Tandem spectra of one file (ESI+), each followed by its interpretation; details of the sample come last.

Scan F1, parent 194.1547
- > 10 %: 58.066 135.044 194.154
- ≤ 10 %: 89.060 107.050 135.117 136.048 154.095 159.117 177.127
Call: Ion C12H20NO+, likely [M+H]+ of C12H19NO; structure open. Retention time: 31 s.

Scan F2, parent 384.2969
- > 10 %: 57.071 [C4H9+] 59.050 [C3H7O+] 71.086 [C5H11+] 101.060 [C5H9O2+] 103.076 [C5H11O2+] 111.045 [C6H7O2+] 129.055 [C6H9O3+]
- ≤ 10 %: 59.061 87.045 [C4H7O2+] 163.133 [C8H19O3+] 175.133 [C9H19O3+] 185.118 [C10H17O3+ (C8H25NO4 lost)]
Call: Best ion formula, uncertain: C18H42NO7+. Retention time: 33 s.
Candidates for C18H38O7 [M+NH4]+, with the chance of each: COCCOCC(COCCOC)(COCCOC)COC(C)(C)C 4%; CCCCOCCOCCOCOCOCCOCCOCCCC (in silico) 4%; CCCCCOCCOCCOCCOCCOCCOCCOC 4%; not listed 88%

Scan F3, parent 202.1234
- > 10 %: 174.092 [C11H12NO+ (C2H4 lost)] 202.123 [C13H16NO+ precursor]
- ≤ 10 %: 175.095
Call: [M+H]+ of C13H15NO; best candidate, uncertain: 6-ethoxy-2,4-dimethylquinoline, CCOc1ccc2nc(C)cc(C)c2c1. Likely class: Quinolines and derivatives. Retention time: 35 s.
Candidates for C13H15NO [M+H]+, with the chance of each: 6-ethoxy-2,4-dimethylquinoline, CCOc1ccc2nc(C)cc(C)c2c1 67%; not listed 33%

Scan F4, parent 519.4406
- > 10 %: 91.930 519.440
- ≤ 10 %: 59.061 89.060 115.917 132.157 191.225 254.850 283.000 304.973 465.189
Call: Ion formula C31H60NaO4+; adduct and structure open. This ion alone may not settle the call. Retention time: 38 s.

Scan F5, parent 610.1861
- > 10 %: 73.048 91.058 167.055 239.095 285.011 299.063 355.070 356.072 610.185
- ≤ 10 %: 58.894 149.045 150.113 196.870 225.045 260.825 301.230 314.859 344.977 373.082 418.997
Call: Reads as siloxane background ion. Retention time: 47 s.

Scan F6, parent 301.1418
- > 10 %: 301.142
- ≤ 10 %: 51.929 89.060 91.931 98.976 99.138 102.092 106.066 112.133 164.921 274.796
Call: Low-mass fragments fit 106.066 C7H8N+, 89.060 C4H9O2+. No confident formula. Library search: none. Retention time: 51 s.

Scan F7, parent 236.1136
- > 10 %: 103.076 [C5H11O2+ (C4H7NO4 lost)] 113.061 [C6H9O2+ (C3H9NO4 lost)] 118.123 159.065 [C7H11O4+ (C2H7NO2 lost)] 194.155 195.158 196.170
- ≤ 10 %: 57.035 [C3H5O+ (C6H13NO5 lost)] 57.071 [C4H9+ (C5H9NO6 lost)] 59.050 [C3H7O+ (C6H11NO5 lost)] 69.071 [C5H9+ (C4H9NO6 lost)] 87.045 [C4H7O2+ (C5H11NO4 lost)] 91.933 100.040 104.071 116.968 177.055
Call: Best ion formula, uncertain: C9H18NO6+. Retention time: 57 s.

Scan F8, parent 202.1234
- > 10 %: 174.092 [C11H12NO+ (C2H4 lost)] 202.123 [C13H16NO+ precursor]
- ≤ 10 %: 175.095
Call: [M+H]+ of C13H15NO; best candidate, uncertain: 6-ethoxy-2,4-dimethylquinoline, CCOc1ccc2nc(C)cc(C)c2c1. Likely class: Quinolines and derivatives. Retention time: 60 s.
Candidates for C13H15NO [M+H]+, with the chance of each: 6-ethoxy-2,4-dimethylquinoline, CCOc1ccc2nc(C)cc(C)c2c1 67%; not listed 33%

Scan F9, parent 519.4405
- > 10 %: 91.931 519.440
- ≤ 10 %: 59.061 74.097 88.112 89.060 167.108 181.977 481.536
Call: Best ion formula, uncertain: C31H60NaO4+. This ion alone may not settle the call. Retention time: 63 s.

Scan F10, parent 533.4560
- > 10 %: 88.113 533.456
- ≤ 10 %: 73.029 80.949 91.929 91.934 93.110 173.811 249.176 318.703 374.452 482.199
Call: Ion formula C32H62NaO4+; adduct and structure open. This ion alone may not settle the call. Retention time: 63 s.

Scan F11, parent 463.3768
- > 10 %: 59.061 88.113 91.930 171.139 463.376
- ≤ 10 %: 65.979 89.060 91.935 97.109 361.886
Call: Ion formula C27H52NaO4+; adduct and structure open. This ion alone may not settle the call. Some main peaks are unassigned, so the spectrum may be mixed. Retention time: 66 s.

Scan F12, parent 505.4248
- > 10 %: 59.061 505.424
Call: Ion formula C30H58NaO4+; adduct and structure open. This ion alone may not settle the call. Some main peaks are unassigned, so the spectrum may be mixed. Retention time: 78 s.

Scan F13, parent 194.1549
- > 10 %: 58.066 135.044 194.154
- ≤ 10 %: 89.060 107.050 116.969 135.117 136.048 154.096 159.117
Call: Ion C12H20NO+, likely [M+H]+ of C12H19NO; structure open. Retention time: 83 s.

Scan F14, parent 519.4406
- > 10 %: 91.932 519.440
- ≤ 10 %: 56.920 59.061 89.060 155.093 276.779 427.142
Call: Best ion formula, uncertain: C31H60NaO4+. This ion alone may not settle the call. Retention time: 89 s.

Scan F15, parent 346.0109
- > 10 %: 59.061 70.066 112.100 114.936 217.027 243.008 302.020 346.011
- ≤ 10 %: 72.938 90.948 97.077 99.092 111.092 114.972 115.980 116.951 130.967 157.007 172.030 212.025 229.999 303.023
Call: Low-mass fragments fit 99.092 C5H11N2+, 97.077 C5H9N2+, 70.066 C4H8N+, 59.061 C2H7N2+. No confident formula. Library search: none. Retention time: 89 s.

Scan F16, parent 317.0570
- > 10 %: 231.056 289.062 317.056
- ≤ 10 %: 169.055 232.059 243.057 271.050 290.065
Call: Precursor loses C2H2O3 to 243.057, C3H2O3 to 231.056. Ranked ion formulas (unconfirmed): C13H14N2NaO4S+ (84% of fragment height). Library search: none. Retention time: 90 s.

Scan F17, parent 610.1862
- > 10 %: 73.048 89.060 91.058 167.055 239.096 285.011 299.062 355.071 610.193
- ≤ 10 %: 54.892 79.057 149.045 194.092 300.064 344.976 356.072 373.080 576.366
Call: Reads as siloxane background ion. Retention time: 90 s.

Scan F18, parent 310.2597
- > 10 %: 57.071 [C4H9+] 59.050 [C3H7O+] 75.045 [C3H7O2+] 82.990 83.050 [C5H7O+] 93.055 [C3H9O3+] 103.076 [C5H11O2+] 127.016 128.019 131.107 [C7H15O2+ (C8H21NO3 lost)] 209.118 237.112 255.124 268.995
- ≤ 10 %: 57.034 [C3H5O+] 87.045 [C4H7O2+] 101.097 [C6H13O+] 183.042 184.046 228.072 246.083
Call: Ion C15H36NO5+, likely [M+NH4]+ of C15H32O5; structure open. This scan alone may not settle the call. Retention time: 92 s.
Candidates for C15H32O5 [M+NH4]+, with the chance of each: CCCCOCCOCCOCOCCOCCCC (in silico) 17%; not listed 83%

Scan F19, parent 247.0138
- > 10 %: 82.990 [H4O3P+ (C5H9O4P lost)] 83.050 [C5H7O+ (H6O6P2 lost)] 117.010 165.031 [C5H10O4P+ (H3O3P lost)] 183.042 229.003 [C5H11O6P2+ (H2O lost)] 247.013 [C5H13O7P2+ precursor]
- ≤ 10 %: 71.050 [C4H7O+ (CH6O6P2 lost)] 135.021 [C4H8O3P+ (CH5O4P lost)] 147.021 [C5H8O3P+ (H5O4P lost)]
Call: Ion C5H13O7P2+, likely [M+H]+ of C5H12O7P2; structure open. Retention time: 92 s.

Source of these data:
Organism: Homo sapiens
Mass spectrometer: Q-Exactive
Preparation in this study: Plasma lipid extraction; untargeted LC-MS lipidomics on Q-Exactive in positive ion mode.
Method: positive mode LC-MS, Q-Exactive
Material: plasma
Clinical group: normal control
Study: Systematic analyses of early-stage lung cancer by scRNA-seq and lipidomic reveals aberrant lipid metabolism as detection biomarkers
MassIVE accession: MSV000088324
